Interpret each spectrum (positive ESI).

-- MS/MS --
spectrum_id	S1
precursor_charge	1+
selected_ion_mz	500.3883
#1 107.0495=110 <C7H7O+>
#2 126.0221=34
#3 388.2634=64 <C27H34NO+>
#4 394.3467=999 <C28H44N+>
#5 464.2827=102
ID: Best ion formula, uncertain: C35H50NO+. Observed at 8.8 min.

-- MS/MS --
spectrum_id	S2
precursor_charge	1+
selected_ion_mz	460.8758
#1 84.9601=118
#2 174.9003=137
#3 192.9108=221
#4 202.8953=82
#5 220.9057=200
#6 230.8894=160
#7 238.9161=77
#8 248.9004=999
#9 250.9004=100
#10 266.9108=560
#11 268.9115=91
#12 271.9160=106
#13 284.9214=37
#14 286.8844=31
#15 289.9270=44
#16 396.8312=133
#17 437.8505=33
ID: Likely inorganic or metal-containing ion. Observed at 9.0 min.

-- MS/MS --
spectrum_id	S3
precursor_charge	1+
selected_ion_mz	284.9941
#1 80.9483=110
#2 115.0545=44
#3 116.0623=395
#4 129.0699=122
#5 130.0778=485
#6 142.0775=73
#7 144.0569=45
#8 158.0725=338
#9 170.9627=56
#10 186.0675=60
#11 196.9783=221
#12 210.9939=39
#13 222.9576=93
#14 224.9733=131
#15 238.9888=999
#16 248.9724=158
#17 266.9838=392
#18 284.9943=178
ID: Likely metal adduct ion. Observed at 11.0 min.

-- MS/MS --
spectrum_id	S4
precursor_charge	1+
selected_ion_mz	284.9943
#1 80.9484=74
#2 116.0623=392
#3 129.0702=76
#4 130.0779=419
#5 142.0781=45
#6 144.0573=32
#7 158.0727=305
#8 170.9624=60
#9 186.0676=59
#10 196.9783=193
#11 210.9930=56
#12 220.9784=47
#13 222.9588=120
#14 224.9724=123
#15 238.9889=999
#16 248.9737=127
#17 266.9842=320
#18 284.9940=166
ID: Likely metal adduct ion. Observed at 11.4 min.

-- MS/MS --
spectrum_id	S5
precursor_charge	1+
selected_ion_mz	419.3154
#1 85.1017=425 <C6H13+>
#2 90.9771=38
#3 149.0233=999 <C8H5O3+>
#4 304.7057=41
#5 304.7441=100
#6 304.7748=49
ID: Likely Diisononyl phthalate, CC(C)CCCCCCOC(=O)c1ccccc1C(=O)OCCCCCCC(C)C or a close isomer (C26H42O4, [M+H]+). Observed at 11.5 min.
Structure candidates for C26H42O4 [M+H]+, most likely first: Diisononyl phthalate, CC(C)CCCCCCOC(=O)c1ccccc1C(=O)OCCCCCCC(C)C 0.31; Bis(3,5,5-trimethylhexyl) phthalate, CC(CCOC(=O)c1ccccc1C(=O)OCCC(C)CC(C)(C)C)CC(C)(C)C 0.04; none of these 0.65

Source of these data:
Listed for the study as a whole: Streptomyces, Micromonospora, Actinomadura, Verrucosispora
Instrument: Q Exactive
Time: 7 days
Material: bacterial culture crude extract
Extract: ethyl acetate
Medium: medium A1
Method: Q Exactive, C18, positive mode
Strain: PTE-031
Project: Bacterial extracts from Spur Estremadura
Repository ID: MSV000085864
